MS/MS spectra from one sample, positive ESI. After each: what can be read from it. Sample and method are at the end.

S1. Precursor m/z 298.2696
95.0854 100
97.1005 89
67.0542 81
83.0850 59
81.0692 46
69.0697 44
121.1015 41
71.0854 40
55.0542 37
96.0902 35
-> Low-mass fragments fit 97.1005 C7H13+, 95.0854 C7H11+, 83.0850 C6H11+, 81.0692 C6H9+, 71.0854 C5H11+, 69.0697 C5H9+, 67.0542 C5H7+, 55.0542 C4H7+. No confident formula. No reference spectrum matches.

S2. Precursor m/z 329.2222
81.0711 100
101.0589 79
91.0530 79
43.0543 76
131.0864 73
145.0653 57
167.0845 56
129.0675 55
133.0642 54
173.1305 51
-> Low-mass fragments fit 43.0543 C3H7+. No confident formula. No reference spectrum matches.

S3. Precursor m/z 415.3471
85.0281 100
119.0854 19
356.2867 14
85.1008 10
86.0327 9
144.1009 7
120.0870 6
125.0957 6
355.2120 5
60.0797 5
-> Low-mass fragments fit 119.0854 C9H11+, 85.1008 C6H13+, 85.0281 C4H5O2+. No confident formula. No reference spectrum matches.

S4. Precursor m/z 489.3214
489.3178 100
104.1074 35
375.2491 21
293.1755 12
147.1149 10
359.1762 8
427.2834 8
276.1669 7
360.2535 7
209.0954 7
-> Low-mass fragments fit 104.1074 C5H14NO+. No confident formula. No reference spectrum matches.

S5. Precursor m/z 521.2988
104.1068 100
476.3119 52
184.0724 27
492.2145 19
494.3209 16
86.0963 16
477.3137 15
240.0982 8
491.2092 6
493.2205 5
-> Low-mass fragments fit 104.1068 C5H14NO+, 86.0963 C5H12N+. No confident formula. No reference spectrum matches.

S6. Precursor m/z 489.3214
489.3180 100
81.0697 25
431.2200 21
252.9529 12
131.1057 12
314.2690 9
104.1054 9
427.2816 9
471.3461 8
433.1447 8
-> Low-mass fragments fit 81.0697 C6H9+. No confident formula. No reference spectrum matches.

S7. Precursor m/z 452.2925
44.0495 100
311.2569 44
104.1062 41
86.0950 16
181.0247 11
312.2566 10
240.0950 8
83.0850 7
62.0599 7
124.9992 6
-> Low-mass fragments fit 104.1062 C5H14NO+, 83.0850 C6H11+, 62.0599 C2H8NO+, 44.0495 C2H6N+. No confident formula. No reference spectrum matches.

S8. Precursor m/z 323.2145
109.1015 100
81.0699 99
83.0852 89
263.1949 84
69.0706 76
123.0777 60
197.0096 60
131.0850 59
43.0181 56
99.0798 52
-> Neutral losses: C2H4O2 to 263.1949. Low-mass fragments fit 131.0850 C10H11+, 109.1015 C8H13+, 83.0852 C6H11+, 81.0699 C6H9+, 69.0706 C5H9+, 43.0181 C2H3O+. No confident formula. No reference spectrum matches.

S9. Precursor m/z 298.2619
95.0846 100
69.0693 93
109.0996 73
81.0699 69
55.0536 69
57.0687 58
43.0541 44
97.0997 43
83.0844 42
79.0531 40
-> Low-mass fragments fit 95.0846 C7H11+, 81.0699 C6H9+, 69.0693 C5H9+, 55.0536 C4H7+, 43.0541 C3H7+. No confident formula. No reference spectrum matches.

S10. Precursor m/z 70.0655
70.0643 100 C4H8N+ precursor
42.0334 61 C2H4N+ (C2H4 lost)
44.0484 57 C2H6N+ (C2H2 lost)
43.0548 49 C3H7+ (HCN lost)
68.0489 18
41.2519 6
-> The ion is C4H8N+. (p = 0.96).

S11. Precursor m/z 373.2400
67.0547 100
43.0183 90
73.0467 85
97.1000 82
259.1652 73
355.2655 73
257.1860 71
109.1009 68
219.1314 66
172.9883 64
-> Low-mass fragments fit 109.1009 C8H13+, 67.0547 C5H7+, 43.0183 C2H3O+. No confident formula. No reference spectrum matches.

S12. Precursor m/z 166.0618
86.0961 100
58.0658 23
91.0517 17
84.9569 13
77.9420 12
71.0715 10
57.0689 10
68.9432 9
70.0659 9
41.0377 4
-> Neutral losses: HPO3 to 86.0961. Low-mass fragments fit 86.0961 C5H12N+, 58.0658 C3H8N+. Tentative formulas, best first: C5H13NO3P+, score 0.27. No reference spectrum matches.

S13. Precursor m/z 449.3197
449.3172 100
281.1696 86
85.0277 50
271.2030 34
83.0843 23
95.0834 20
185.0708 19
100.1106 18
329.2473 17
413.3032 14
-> Low-mass fragments fit 85.0277 C4H5O2+. No confident formula. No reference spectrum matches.

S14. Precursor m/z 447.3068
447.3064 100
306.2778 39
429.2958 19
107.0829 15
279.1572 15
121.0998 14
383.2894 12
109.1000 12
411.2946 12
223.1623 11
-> Neutral losses: H2O to 429.2958. No confident formula. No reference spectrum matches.

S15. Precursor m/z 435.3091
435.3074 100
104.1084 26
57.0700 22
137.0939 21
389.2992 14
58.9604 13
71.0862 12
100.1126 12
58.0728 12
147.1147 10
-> Ion formula probably C26H43O5+.

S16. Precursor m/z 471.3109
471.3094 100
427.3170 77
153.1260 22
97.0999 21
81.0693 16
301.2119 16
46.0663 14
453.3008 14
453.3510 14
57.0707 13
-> Neutral losses: H2O to 453.3008. Low-mass fragments fit 81.0693 C6H9+. No confident formula. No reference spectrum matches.

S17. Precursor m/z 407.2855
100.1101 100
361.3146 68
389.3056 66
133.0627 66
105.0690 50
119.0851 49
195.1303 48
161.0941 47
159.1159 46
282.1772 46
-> Low-mass fragments fit 159.1159 C12H15+, 119.0851 C9H11+, 105.0690 C8H9+. No confident formula. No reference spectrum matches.

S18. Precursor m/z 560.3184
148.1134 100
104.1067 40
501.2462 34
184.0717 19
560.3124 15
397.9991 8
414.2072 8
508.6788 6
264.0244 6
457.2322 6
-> Neutral losses: C3H9N to 501.2462. Low-mass fragments fit 104.1067 C5H14NO+. No confident formula. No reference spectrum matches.

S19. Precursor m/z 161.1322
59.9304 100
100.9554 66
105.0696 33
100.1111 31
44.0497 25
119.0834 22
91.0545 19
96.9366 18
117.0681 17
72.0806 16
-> Ion formula probably C12H17+. This spectrum alone may not be enough to confirm it. Much of the strong signal is not assigned to this ion.

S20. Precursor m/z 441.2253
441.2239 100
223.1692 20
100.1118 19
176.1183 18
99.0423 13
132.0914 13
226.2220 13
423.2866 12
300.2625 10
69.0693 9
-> Low-mass fragments fit 100.1118 C6H14N+, 69.0693 C5H9+. No confident formula. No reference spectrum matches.

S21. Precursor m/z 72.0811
72.0804 100 C4H10N+ precursor
42.0337 69 C2H4N+ (C2H6 lost)
55.9568 66
44.0490 50 C2H6N+ (C2H4 lost)
55.0535 28 C4H7+ (NH3 lost)
55.9333 15
57.0548 11
70.4644 8
70.0621 5
-> Ion formula probably C4H10N+. (p = 0.64).

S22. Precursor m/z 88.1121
43.0541 100 C3H7+ (C2H7N lost)
55.9347 89
46.0659 68 C2H8N+ (C3H6 lost)
55.9578 42
60.0812 34 C3H10N+ (C2H4 lost)
71.9276 22
88.1129 11 C5H14N+ precursor
72.9352 10
46.0000 7
46.9952 6
-> Likely formula C5H13N ([M+H]+, ion C5H14N+). Likely class: Organonitrogen compounds. (p = 0.71).
Candidates for C5H13N [M+H]+, with the chance of each: N-ethylpropan-2-amine, CCNC(C)C (0.05); N,N-dimethylpropan-1-amine, CCCN(C)C (0.05); not listed (0.90)

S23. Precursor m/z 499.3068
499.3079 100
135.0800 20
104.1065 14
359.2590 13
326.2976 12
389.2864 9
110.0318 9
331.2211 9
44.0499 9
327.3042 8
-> Low-mass fragments fit 104.1065 C5H14NO+, 44.0499 C2H6N+. No confident formula. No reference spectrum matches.

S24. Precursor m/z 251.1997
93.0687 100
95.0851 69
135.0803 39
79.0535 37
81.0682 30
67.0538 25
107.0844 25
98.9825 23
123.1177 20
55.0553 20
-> The ion is C16H27O2+.

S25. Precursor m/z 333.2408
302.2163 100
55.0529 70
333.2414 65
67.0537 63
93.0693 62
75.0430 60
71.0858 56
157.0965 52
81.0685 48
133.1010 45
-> Ion formula probably C21H33O3+.

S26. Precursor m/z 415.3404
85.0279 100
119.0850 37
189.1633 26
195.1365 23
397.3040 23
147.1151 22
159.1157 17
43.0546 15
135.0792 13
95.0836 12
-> Tentative formulas, best first: C24H47O5+, score 0.65. If right, neutral C24H46O5, [M+H]+. Under C24H47O5+: assigned ions: 189.1633 C14H21+, 159.1157 C12H15+, 119.0850 C9H11+, 85.0279 C4H5O2+, 43.0546 C3H7+. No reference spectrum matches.

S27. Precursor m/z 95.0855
41.0376 100 C3H5+ (C4H6 lost)
55.0537 63 C4H7+ (C3H4 lost)
93.0674 25
53.0377 19 C4H5+ (C3H6 lost)
62.9820 18
77.0370 13
46.9870 11
67.0504 10
79.0520 10
51.0211 9
-> Ion formula probably C7H11+. This spectrum alone may not be enough to confirm it. (p = 0.84).

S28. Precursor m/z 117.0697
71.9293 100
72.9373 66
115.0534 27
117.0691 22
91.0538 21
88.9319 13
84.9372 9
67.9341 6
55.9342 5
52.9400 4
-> Ion formula probably C9H9+. This spectrum alone may not be enough to confirm it. Much of the strong signal is not assigned to this ion.

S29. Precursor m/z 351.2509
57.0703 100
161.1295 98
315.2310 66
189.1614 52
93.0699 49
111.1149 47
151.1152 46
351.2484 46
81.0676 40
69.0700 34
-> Ion formula probably C21H35O4+. Much of the strong signal is not assigned to this ion.

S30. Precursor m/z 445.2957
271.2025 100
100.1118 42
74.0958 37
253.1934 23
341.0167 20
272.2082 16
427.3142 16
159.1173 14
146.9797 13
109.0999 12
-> Low-mass fragments fit 159.1173 C12H15+, 100.1118 C6H14N+, 74.0958 C4H12N+. No confident formula. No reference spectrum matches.

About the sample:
Source: Homo sapiens
Instrument: 6545 Q-TOF LC/MS
Dataset: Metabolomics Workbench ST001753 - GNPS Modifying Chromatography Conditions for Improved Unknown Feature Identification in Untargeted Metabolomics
